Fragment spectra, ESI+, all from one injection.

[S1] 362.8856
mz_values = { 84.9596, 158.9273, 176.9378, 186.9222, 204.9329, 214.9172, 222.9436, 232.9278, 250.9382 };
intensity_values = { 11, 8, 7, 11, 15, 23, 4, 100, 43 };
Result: Reads as inorganic or metal-containing ion. Confidence 0.80. RT = 0.2 min

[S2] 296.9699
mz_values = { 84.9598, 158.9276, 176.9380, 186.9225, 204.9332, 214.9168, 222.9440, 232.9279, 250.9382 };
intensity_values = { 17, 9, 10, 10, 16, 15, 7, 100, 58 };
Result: Reads as inorganic or metal-containing ion. Confidence 0.80. RT = 0.2 min

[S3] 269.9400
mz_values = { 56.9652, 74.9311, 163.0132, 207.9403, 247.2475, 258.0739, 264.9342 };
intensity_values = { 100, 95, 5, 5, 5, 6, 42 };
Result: Reads as inorganic or metal-containing ion. Confidence 0.65. RT = 4.2 min

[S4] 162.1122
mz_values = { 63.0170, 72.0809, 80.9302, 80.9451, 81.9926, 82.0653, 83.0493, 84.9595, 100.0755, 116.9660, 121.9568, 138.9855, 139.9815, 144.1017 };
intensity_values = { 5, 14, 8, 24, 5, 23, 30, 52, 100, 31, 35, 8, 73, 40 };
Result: Fragments: 144.1017 C7H14NO2+, 100.0755 C5H10NO+, 83.0493 C5H7O+, 82.0653 C5H8N+. Composition C7H16NO3+; not identified further. Some main peaks are unassigned, so the spectrum may be mixed. RT = 2.6 min

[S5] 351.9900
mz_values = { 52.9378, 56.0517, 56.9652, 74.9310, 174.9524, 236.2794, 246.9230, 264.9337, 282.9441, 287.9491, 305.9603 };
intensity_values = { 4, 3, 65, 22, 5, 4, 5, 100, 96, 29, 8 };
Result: Reads as inorganic or metal-containing ion. Confidence 0.80. RT = 4.2 min

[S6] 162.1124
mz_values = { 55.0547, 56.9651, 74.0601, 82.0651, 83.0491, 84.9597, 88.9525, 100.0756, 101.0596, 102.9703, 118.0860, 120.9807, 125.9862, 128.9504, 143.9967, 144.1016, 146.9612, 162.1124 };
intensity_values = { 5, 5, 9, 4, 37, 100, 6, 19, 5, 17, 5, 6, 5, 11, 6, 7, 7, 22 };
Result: Main product ions: 100.0756 C5H10NO+, 83.0491 C5H7O+, 74.0601 C3H8NO+. Ion formula probably C7H16NO3+. Some main peaks are unassigned, so the spectrum may be mixed. RT = 0.3 min

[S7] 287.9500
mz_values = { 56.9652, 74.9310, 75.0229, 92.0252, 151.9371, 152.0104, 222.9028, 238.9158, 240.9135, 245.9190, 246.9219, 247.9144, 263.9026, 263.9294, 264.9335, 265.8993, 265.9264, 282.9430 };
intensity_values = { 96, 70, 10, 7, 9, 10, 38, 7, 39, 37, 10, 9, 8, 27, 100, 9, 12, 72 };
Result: Reads as inorganic or metal-containing ion. Confidence 0.65. RT = 4.2 min

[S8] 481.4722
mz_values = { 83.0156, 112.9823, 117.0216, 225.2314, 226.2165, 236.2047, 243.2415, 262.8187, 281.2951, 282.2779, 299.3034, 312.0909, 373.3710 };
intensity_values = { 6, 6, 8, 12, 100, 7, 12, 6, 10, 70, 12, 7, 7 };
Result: Candidate ion formulas, none certain: C30H61N2O2+ 0.59. The first would be C30H60N2O2 as [M+H]+. Assuming C30H61N2O2+: fragment formulas: 282.2779 C18H36NO+, 281.2951 C18H37N2+, 226.2165 C14H28NO+. RT = 9.7 min

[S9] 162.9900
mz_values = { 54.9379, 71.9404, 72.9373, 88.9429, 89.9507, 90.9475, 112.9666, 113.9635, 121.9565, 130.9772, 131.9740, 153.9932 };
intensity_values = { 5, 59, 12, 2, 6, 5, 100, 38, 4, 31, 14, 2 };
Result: Reads as inorganic or metal-containing ion. Confidence 0.80. RT = 11.8 min

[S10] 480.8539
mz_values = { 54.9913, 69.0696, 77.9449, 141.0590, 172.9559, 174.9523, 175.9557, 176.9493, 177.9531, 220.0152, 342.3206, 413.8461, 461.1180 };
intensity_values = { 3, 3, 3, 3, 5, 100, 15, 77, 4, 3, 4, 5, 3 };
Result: Reads as inorganic or metal-containing ion. Confidence 0.65. RT = 4.2 min

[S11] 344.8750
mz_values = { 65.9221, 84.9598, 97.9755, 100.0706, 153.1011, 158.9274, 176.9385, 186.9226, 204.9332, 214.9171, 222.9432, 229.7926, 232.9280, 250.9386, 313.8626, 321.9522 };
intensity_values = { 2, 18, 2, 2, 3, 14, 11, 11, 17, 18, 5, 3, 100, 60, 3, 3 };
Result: Reads as inorganic or metal-containing ion. Confidence 0.80. RT = 0.2 min

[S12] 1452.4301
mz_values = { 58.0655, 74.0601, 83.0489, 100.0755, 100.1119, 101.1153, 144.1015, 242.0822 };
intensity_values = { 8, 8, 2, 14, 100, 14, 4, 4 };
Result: No confident match or formula. RT = 2.2 min

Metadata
Species named by the depositors: Mus musculus
Instrument: Q Exactive
Method: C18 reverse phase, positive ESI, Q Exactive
Study: ABX 3D Mouse Plates 17-21
